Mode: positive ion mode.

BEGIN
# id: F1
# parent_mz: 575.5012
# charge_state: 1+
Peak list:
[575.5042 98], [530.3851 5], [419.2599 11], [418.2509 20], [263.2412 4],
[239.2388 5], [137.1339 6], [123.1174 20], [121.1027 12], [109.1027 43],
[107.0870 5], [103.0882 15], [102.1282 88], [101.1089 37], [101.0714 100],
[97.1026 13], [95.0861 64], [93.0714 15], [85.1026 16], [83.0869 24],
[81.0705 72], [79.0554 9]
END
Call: Best ion formula, uncertain: C37H67O4+. This spectrum alone may not be enough to confirm it. Much of the strong signal is not assigned to this ion. Elutes at 372 s.

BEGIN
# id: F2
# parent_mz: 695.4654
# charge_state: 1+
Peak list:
[695.4719 13] "C37H69NaO8P+ (precursor)", [621.4321 8] "C36H62O6P+ (CH7NaO2 lost)", [599.5121 33], [598.4885 55], [597.4859 100] "C37H66NaO4+ (H3PO4 lost)",
[576.5176 24], [575.5031 46] "C35H68NaO4+", [563.3880 8] "C31H57NaO5P+", [168.1088 8], [124.0817 12],
[121.1021 8] "C9H13+", [120.9663 60], [119.0871 24], [117.0921 22] "C6H13O2+", [109.1026 21] "C8H13+",
[95.0859 53] "C7H11+", [93.0710 9] "C7H9+", [91.0556 9], [89.0607 9], [87.0451 11] "C4H7O2+",
[83.0866 13] "C6H11+", [81.0706 44] "C6H9+"
END
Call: C37H69NaO8P+; most likely C37H69O8P as [M+Na]+. No structure assigned. Class: Glycerophospholipids. Elutes at 382 s.

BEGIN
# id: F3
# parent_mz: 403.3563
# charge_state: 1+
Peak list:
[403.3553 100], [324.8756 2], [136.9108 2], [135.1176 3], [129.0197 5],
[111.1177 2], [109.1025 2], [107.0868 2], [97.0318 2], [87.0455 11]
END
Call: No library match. No formula scored well. Low-mass fragments fit 135.1176 C10H15+, 111.1177 C8H15+. Elutes at 376 s.

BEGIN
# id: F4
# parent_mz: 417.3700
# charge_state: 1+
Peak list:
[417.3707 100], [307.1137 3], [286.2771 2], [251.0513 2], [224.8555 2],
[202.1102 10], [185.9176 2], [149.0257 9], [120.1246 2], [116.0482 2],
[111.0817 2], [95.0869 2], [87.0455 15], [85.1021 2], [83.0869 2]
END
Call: Ion formula C26H50NaO2+; adduct and structure open. Another ion of the same compound would help confirm this. Elutes at 382 s.

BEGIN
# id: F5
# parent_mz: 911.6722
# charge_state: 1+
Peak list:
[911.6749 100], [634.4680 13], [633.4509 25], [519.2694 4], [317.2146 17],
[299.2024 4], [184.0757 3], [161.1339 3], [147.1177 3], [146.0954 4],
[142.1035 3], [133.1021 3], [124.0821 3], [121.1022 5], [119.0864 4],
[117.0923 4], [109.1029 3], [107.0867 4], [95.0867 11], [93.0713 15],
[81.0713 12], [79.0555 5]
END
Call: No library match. No formula scored well. Low-mass fragments fit 147.1177 C11H15+, 133.1021 C10H13+, 121.1022 C9H13+, 119.0864 C9H11+, 107.0867 C8H11+. Elutes at 374 s.

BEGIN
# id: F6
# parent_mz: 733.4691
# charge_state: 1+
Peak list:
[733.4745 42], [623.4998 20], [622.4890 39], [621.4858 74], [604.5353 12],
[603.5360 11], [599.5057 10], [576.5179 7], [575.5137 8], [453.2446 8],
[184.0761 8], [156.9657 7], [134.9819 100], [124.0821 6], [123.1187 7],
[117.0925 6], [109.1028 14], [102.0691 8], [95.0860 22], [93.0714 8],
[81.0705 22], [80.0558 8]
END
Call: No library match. No formula scored well. Low-mass fragments fit 95.0860 C7H11+, 81.0705 C6H9+. Elutes at 382 s.

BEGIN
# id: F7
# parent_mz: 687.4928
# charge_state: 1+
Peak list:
[577.5212 9] "C37H69O4+", [576.5073 68], [575.5021 100], [573.4988 33], [341.2721 7],
[169.0276 10] "C4H10O5P+", [146.0950 10], [135.1183 10] "C10H15+", [133.0866 11], [124.0821 11],
[123.1184 8], [117.0919 14] "C6H13O2+", [109.1027 26], [102.0685 16], [97.1025 9] "C7H13+",
[95.0861 68] "C7H11+", [93.0710 8] "C7H9+", [87.0455 8], [85.1024 11] "C6H13+", [83.0870 22],
[81.0705 60] "C6H9+", [79.0554 9] "C6H7+"
END
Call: Best ion formula, uncertain: C38H72O8P+. Another ion of the same compound would help confirm this. Elutes at 383 s.

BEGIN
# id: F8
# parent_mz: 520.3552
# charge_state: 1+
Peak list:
[520.3540 6] "C30H51NO4P+ (precursor)", [476.3006 9], [475.2971 17] "C28H44O4P+ (C2H7N lost)", [421.2422 3], [420.2376 16],
[419.2343 43] "C24H36O4P+", [365.1778 3], [364.1752 27], [363.1718 100] "C20H28O4P+", [308.1128 14],
[307.1092 61] "C16H20O4P+", [252.0500 7], [251.0465 44]
END
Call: [M+NH4]+ of C30H47O4P; best candidate, uncertain: bis(2,4-ditert-butylphenyl) ethyl phosphate, CCOP(=O)(Oc1ccc(C(C)(C)C)cc1C(C)(C)C)Oc1ccc(C(C)(C)C)cc1C(C)(C)C. Elutes at 372 s.
Ranked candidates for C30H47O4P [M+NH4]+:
- bis(2,4-ditert-butylphenyl) ethyl phosphate, CCOP(=O)(Oc1ccc(C(C)(C)C)cc1C(C)(C)C)Oc1ccc(C(C)(C)C)cc1C(C)(C)C (67%)
- something else (33%)

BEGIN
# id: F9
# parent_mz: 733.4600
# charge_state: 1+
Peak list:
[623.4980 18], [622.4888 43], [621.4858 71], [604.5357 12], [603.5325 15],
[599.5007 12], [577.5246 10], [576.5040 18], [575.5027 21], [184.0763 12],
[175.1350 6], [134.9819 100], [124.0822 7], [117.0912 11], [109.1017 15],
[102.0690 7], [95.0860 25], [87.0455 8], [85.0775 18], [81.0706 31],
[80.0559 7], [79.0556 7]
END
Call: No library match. No formula scored well. Low-mass fragments fit 109.1017 C8H13+, 95.0860 C7H11+, 81.0706 C6H9+. Elutes at 374 s.

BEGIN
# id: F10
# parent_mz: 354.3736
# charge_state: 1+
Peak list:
[354.3730 100] "C23H48NO+ (precursor)", [339.3311 1], [285.3025 3], [284.2947 13] "C18H38NO+ (C5H10 lost)", [109.1024 1] "C8H13+",
[102.0929 1], [89.0607 1], [88.1133 1] "C5H14N+", [88.0771 2], [87.0453 1]
END
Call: C23H48NO+; most likely C23H47NO as [M+H]+. No structure assigned. Class: Fatty Acyls. Elutes at 381 s.
Ranked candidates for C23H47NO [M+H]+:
- amylamine-C18:0, CCCCCCCCCCCCCCCCCC(=O)NCCCCC (11%)
- N-(3-methylbutyl)octadecanamide, CCCCCCCCCCCCCCCCCC(=O)NCCC(C)C (9%)
- CCCCCCCCCCCCCCCCCC(=O)NCC(C)CC (in silico) (7%)
- something else (73%)

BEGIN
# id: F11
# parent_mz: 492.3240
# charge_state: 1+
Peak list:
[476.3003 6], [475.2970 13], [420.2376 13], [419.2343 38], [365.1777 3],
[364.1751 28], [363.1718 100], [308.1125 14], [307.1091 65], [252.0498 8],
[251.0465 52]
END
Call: [M+NH4]+ of C28H43O4P; best candidate, uncertain: bis(2,4-ditert-butylphenyl) hydrogen phosphate, CC(C)(C)c1ccc(OP(=O)(O)Oc2ccc(C(C)(C)C)cc2C(C)(C)C)c(C(C)(C)C)c1. Elutes at 372 s.

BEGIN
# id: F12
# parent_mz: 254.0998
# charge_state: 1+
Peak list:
[254.0994 15] "C10H17NNaO5+ (precursor)", [194.0791 6] "C8H13NNaO3+ (C2H4O2 lost)", [186.1128 6] "C9H16NO3+ (CHNaO2 lost)", [173.1005 11], [172.0968 100] "C8H14NO3+ (C2H3NaO2 lost)",
[101.0602 6] "C5H9O2+", [88.0490 2], [87.0446 53] "C4H7O2+"
END
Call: [M+Na]+ of C10H17NO5; best candidate, uncertain: 2-[acetyl(2-acetyloxyethyl)amino]ethyl acetate, CC(=O)OCCN(CCOC(C)=O)C(C)=O. Class: Carboxylic acids and derivatives. Elutes at 375 s.
Ranked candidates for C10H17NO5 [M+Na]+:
- 2-[acetyl(2-acetyloxyethyl)amino]ethyl acetate, CC(=O)OCCN(CCOC(C)=O)C(C)=O (65%)
- something else (35%)

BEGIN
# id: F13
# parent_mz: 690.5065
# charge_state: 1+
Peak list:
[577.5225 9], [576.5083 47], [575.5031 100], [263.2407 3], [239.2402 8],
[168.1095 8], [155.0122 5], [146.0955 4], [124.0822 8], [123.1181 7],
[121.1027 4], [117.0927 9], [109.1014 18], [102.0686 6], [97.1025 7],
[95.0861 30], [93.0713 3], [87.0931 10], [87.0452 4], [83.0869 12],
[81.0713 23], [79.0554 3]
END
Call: Best ion formula, uncertain: C37H73NO8P+. A better scan would help confirm this. Elutes at 380 s.

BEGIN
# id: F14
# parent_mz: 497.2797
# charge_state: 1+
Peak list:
[497.2791 100] "C28H43NaO4P+ (precursor)", [479.4919 2], [442.2287 6], [441.2164 18] "C24H35NaO4P+ (C4H8 lost)", [435.4288 7],
[421.4124 2], [385.1605 1], [360.7880 2], [343.2773 2], [257.2571 1],
[226.9552 6], [158.9661 6], [125.1333 1] "C9H17+", [123.1178 3] "C9H15+", [111.1177 1] "C8H15+",
[109.1025 5] "C8H13+", [97.1022 2] "C7H13+", [95.0867 2] "C7H11+", [90.9781 8], [89.8968 1],
[83.0868 2] "C6H11+", [81.0712 5] "C6H9+"
END
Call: [M+Na]+ of C28H43O4P; best candidate, uncertain: bis(2,4-ditert-butylphenyl) hydrogen phosphate, CC(C)(C)c1ccc(OP(=O)(O)Oc2ccc(C(C)(C)C)cc2C(C)(C)C)c(C(C)(C)C)c1. Class: Organic phosphoric acids and derivatives. Another ion of the same compound would help confirm this. Elutes at 378 s.

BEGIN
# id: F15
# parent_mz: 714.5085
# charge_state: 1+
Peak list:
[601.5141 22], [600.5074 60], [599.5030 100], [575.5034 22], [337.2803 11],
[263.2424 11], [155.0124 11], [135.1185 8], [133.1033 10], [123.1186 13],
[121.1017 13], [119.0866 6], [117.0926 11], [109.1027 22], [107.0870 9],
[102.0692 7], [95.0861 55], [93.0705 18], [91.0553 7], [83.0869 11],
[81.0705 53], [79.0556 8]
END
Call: Best ion formula, uncertain: C39H73NO8P+. A better scan would help confirm this. Elutes at 377 s.

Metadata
Acquired on: Q-Exactive
Sample: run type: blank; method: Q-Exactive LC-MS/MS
Project: 3D-Maize I
